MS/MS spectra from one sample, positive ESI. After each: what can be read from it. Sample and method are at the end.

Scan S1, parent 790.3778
> 105.0693,5.9% C8H9+
> 121.0672,2.4%
> 267.1220,8.7% C14H19O5+
> 281.1114,2.6%
> 387.1791,100.0% C22H27O6+
> 404.2058,62.4% C22H30NO6+
> 790.3830,29.4% C44H56NO12+ precursor
Result: [2M+NH4]+ of C22H26O6; best candidate, uncertain: Cc1ccc(C2OC3COC(c4ccc(C)cc4)OC3C(C(O)CO)O2)cc1. Another ion of the same compound would help confirm this. (p = 0.56). Observed at 0.6 min.

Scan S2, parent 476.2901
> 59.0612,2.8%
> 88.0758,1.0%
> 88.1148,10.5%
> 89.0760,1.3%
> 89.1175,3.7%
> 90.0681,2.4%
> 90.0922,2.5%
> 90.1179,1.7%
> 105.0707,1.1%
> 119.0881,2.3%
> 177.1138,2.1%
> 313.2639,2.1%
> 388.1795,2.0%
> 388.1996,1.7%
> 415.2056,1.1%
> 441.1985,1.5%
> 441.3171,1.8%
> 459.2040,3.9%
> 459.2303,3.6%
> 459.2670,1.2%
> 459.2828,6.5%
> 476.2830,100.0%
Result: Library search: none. No formula scored well. Precursor loses NH3 to 459.2670. Low-mass fragments fit 90.0922 C4H12NO+, 88.0758 C4H10NO+, 59.0612 C2H7N2+. Observed at 0.6 min.

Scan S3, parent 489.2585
> 74.0976,25.5% C4H12N+
> 75.0996,10.9%
> 101.1078,3.7%
> 102.1288,56.4% C6H16N+
> 103.0870,100.0% C4H11N2O+
> 103.1314,21.2%
> 369.1812,7.1% C21H25N2O4+ (loss of C5H12O3)
> 387.1750,12.1%
> 415.2105,18.8% C24H31O6+ (loss of C2H6N2O)
> 416.2258,3.8%
> 426.8784,7.6%
> 429.2576,7.6%
> 454.2163,7.9%
Result: Tentative composition C26H37N2O7+. Another ion of the same compound would help confirm this. (p = 0.83). Observed at 0.6 min.

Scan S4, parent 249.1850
> 57.0735,2.4%
> 59.0522,3.8%
> 81.0809,3.3%
> 119.0875,7.4%
> 133.1005,10.3% C10H13+ (loss of C6H12O2)
> 135.1168,2.9% C10H15+ (loss of C6H10O2)
> 145.1004,2.5% C11H13+ (loss of C5H12O2)
> 147.1187,9.7%
> 161.0952,7.7% C11H13O+ (loss of C5H12O)
> 161.1134,2.3%
> 161.1337,4.6% C12H17+ (loss of C4H8O2)
> 166.1329,2.3%
> 167.1115,4.1%
> 171.1115,3.6%
> 173.1329,5.4% C13H17+ (loss of C3H8O2)
> 189.1258,5.3% C13H17O+ (loss of C3H8O)
> 189.1633,13.4% C14H21+ (loss of C2H4O2)
> 191.1436,7.2% C13H19O+ (loss of C3H6O)
> 203.1794,5.7% C15H23+ (loss of CH2O2)
> 221.1939,4.0%
> 231.1729,37.1% C16H23O+ (loss of H2O)
> 249.1855,100.0% C16H25O2+ precursor
Result: Likely formula C16H24O2 ([M+H]+, ion C16H25O2+). (p = 0.79). Observed at 0.6 min.

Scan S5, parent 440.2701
> 57.0733,3.9%
> 71.0869,8.9% C5H11+
> 88.1139,2.7%
> 99.0087,5.4% C4H3O3+
> 101.0268,3.1%
> 102.1292,1.3%
> 113.1342,6.7% C8H17+ (piece *CC(CC)CCCC)
> 117.0212,3.0%
> 134.9754,3.6% C3H3O4S+
> 162.9681,1.4%
> 180.9807,50.1% C4H5O6S+
> 198.9905,36.5% C4H7O7S+
> 311.1142,23.9% C12H23O7S+ (loss of C8H19N)
> 338.9727,1.6%
> 380.0324,3.3%
> 380.1345,2.9%
> 381.1172,1.8%
> 395.9454,1.5%
> 422.2086,1.6%
> 423.2389,41.6% C20H39O7S+ (loss of NH3)
> 423.3695,1.6%
> 440.2692,100.0% C20H42NO7S+ precursor
Result: [M+NH4]+ of C20H38O7S, probably Docusate, CCCCC(CC)COC(=O)CC(C(=O)OCC(CC)CCCC)S(=O)(=O)O. Class: Fatty Acyls. (p = 0.77). Observed at 0.8 min.
Ranked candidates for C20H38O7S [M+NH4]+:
Docusate, CCCCC(CC)COC(=O)CC(C(=O)OCC(CC)CCCC)S(=O)(=O)O, p=0.77
1,4-dioctoxy-1,4-dioxobutane-2-sulfonic acid, CCCCCCCCOC(=O)CC(C(=O)OCCCCCCCC)S(=O)(=O)O, p=0.04
something else, p=0.19

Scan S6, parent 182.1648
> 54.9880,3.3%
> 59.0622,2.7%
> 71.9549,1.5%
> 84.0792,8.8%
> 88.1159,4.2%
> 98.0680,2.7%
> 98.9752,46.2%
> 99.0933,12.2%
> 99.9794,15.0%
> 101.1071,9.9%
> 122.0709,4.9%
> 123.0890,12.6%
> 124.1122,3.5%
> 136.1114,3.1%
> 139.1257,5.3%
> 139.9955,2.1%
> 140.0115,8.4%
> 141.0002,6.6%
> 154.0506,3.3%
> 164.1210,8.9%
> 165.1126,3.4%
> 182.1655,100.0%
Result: Tentative composition C10H20N3+. This spectrum alone may not be enough to confirm it. Observed at 0.9 min.

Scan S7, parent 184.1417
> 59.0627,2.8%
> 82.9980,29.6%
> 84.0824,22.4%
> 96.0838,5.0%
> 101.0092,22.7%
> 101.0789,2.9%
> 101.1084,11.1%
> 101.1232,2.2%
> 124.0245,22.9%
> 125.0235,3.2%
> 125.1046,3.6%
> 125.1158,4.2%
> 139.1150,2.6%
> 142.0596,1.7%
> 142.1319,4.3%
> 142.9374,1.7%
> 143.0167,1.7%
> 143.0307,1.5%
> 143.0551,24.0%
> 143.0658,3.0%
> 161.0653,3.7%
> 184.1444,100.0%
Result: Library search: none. No formula scored well. Precursor loses C2H2O to 142.1319. Low-mass fragments fit 142.1319 C7H16N3+, 101.1084 C5H13N2+. Observed at 1.0 min.

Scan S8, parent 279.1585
> 121.0291,5.0% C7H5O2+ (loss of C9H18O2)
> 149.0233,100.0% C8H5O3+ (loss of C8H18O)
> 205.0852,12.9% C12H13O3+ (loss of C4H10O)
> 279.1581,10.3% C16H23O4+ precursor
Result: Likely formula C16H22O4 ([M+H]+, ion C16H23O4+). Class: Benzene and substituted derivatives. (p = 0.88). Observed at 1.3 min.
Ranked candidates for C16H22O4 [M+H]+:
Dibutyl phthalate, CCCCOC(=O)c1ccccc1C(=O)OCCCC, p=0.32
Octyl hydrogen phthalate, CCCCCCCCOC(=O)c1ccccc1C(=O)O, p=0.10
Butyl isobutyl phthalate, CCCCOC(=O)c1ccccc1C(=O)OCC(C)C, p=0.08
Diisobutyl phthalate, CC(C)COC(=O)c1ccccc1C(=O)OCC(C)C, p=0.08
1-O-ethyl 2-O-(2-ethylbutyl) benzene-1,2-dicarboxylate, CCOC(=O)c1ccccc1C(=O)OCC(CC)CC (in silico), p=0.03
something else, p=0.39

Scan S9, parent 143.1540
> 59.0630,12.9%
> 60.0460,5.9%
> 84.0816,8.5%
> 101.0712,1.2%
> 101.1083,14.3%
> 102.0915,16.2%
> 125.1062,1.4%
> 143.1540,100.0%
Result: Likely formula C8H18N2 ([M+H]+, ion C8H19N2+). Observed at 1.3 min.

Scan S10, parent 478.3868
> 59.0639,1.8%
> 88.1126,64.1% C5H14N+
> 101.0623,1.4%
> 149.0219,2.3%
> 165.1301,2.4%
> 167.9948,4.3%
> 187.1477,1.9%
> 191.1065,1.3%
> 200.2372,9.0% C13H30N+
> 281.0436,2.4%
> 374.0072,2.7%
> 377.1285,3.6%
> 400.2429,1.9%
> 443.2627,4.4%
> 443.3211,8.9%
> 443.3661,3.9%
> 460.2745,5.0%
> 461.2834,14.1%
> 461.3152,3.0%
> 461.3347,6.0%
> 461.3668,3.0% C29H49O4+ (loss of NH3)
> 478.3870,100.0% C29H52NO4+ precursor
Result: Tentative composition C29H52NO4+. (p = 0.54). Observed at 1.4 min.

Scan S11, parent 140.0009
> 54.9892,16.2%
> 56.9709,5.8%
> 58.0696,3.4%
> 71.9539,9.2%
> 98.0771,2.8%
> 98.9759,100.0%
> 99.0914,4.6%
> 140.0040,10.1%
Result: Likely inorganic or metal-containing ion. (p = 0.80). Observed at 1.4 min.

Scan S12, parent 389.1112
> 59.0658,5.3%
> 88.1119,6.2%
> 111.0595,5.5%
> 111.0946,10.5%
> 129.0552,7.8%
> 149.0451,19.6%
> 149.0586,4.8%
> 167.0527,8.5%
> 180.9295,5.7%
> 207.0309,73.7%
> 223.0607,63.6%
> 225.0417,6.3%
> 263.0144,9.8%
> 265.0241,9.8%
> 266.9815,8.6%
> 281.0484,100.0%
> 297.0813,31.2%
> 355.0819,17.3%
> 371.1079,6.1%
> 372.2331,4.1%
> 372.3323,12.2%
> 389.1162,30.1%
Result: Likely siloxane background ion. (p = 0.95). Observed at 1.4 min.

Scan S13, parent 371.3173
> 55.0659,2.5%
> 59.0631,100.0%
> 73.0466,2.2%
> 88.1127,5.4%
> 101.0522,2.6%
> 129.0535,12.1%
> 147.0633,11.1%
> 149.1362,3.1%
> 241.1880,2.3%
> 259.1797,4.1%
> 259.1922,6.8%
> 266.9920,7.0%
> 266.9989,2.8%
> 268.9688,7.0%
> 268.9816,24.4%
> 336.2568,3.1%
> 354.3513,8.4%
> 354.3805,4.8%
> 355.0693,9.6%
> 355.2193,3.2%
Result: Tentative composition C22H43O4+. This spectrum alone may not be enough to confirm it. Observed at 1.5 min.

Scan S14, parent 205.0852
> 93.0359,3.5%
> 103.9803,2.2%
> 121.0311,15.6%
> 149.0231,100.0% C8H5O3+ (loss of C4H8)
> 170.9710,2.8%
> 188.1296,3.0%
> 205.0845,5.7% C12H13O3+ precursor
Result: [M+H-H2O]+ of C12H14O4; best candidate, uncertain: Monobutyl phthalate, CCCCOC(=O)c1ccccc1C(=O)O. Class: Benzene and substituted derivatives. A better scan would help confirm this. (p = 0.53). Observed at 1.5 min.
Ranked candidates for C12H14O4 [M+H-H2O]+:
Monobutyl phthalate, CCCCOC(=O)c1ccccc1C(=O)O, p=0.53
something else, p=0.47

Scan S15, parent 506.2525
> 105.0688,12.9% C8H9+
> 119.0478,4.2% C8H7O+
> 249.1107,11.4% C14H17O4+
> 369.1682,15.7% C22H25O5+ (loss of C8H11NO)
> 383.1429,6.8%
> 489.2275,100.0% C30H33O6+ (loss of NH3)
> 506.2526,25.3% C30H36NO6+ precursor
Result: Tentative composition C30H36NO6+. (p = 0.57). Observed at 1.5 min.

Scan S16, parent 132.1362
> 55.0333,4.1%
> 58.0684,10.2%
> 62.9333,2.5%
> 70.0719,1.6%
> 71.9494,1.8%
> 72.0617,1.8%
> 72.0772,2.3%
> 73.0418,9.3%
> 86.0617,2.0%
> 86.0977,69.7% C5H12N+ (loss of C2H6O)
> 90.0930,3.8% C4H12NO+ (loss of C3H6)
> 97.0745,3.1%
> 100.1119,2.9% C6H14N+ (loss of CH4O)
> 103.9518,2.4%
> 113.9519,3.5%
> 114.1019,6.4%
> 114.1293,7.4% C7H16N+ (loss of H2O)
> 115.0868,36.7%
> 115.1349,3.7%
> 132.1385,100.0% C7H18NO+ precursor
Result: Likely formula C7H17NO ([M+H]+, ion C7H18NO+). (p = 0.83). Observed at 1.5 min.

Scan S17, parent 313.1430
> 91.0553,69.1% C7H7+
> 149.0228,100.0% C8H5O3+ (loss of C11H16O)
> 205.0862,29.7% C12H13O3+ (loss of C7H8O)
> 222.1288,2.1%
> 239.0699,4.6% C15H11O3+ (loss of C4H10O)
> 271.9371,3.7%
> 294.9191,2.1%
> 296.1894,2.2%
> 313.1426,52.2% C19H21O4+ precursor
Result: [M+H]+ of C19H20O4; probably Benzyl butyl phthalate, CCCCOC(=O)c1ccccc1C(=O)OCc1ccccc1 or a near isomer. Class: Benzene and substituted derivatives. (p = 0.72). Observed at 1.5 min.
Ranked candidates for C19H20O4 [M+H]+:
Benzyl butyl phthalate, CCCCOC(=O)c1ccccc1C(=O)OCc1ccccc1, p=0.72
something else, p=0.28

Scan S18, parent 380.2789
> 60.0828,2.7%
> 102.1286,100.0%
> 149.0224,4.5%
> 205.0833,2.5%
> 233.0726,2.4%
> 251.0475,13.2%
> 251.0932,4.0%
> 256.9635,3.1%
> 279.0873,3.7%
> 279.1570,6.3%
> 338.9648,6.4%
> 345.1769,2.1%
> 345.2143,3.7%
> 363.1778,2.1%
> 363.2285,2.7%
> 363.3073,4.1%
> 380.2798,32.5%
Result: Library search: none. Formula candidates: C22H38NO4+, score 0.22. Low-mass fragments fit 102.1286 C6H16N+. Observed at 1.6 min.

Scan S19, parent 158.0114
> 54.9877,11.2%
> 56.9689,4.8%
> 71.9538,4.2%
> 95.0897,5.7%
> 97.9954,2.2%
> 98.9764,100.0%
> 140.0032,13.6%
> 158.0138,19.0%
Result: Likely inorganic or metal-containing ion. (p = 0.80). Observed at 1.6 min.

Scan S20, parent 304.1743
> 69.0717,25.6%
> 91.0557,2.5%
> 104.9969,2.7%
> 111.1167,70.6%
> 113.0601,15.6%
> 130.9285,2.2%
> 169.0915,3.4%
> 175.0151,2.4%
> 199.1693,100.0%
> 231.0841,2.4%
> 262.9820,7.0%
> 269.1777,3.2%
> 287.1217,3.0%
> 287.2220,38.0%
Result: Tentative composition C15H22N5O2+. This spectrum alone may not be enough to confirm it. Observed at 1.7 min.

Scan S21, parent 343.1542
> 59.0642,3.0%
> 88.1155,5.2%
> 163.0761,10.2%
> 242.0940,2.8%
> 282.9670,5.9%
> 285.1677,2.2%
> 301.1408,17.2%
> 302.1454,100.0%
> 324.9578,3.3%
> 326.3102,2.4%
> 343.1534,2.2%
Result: Tentative composition C20H23O5+. Some main peaks are unassigned, so the spectrum may be mixed. Observed at 1.7 min.

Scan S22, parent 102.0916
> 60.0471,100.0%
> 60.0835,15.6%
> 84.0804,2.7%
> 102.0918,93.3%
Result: Tentative composition C5H12NO+. Observed at 1.7 min.

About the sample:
Organism: Mus musculus
Study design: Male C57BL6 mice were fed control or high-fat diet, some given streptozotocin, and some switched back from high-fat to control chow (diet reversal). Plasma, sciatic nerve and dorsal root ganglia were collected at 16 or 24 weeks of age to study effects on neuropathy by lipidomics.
Strain: C57BL/6
Run type: standard
Material: lipid standards
Title: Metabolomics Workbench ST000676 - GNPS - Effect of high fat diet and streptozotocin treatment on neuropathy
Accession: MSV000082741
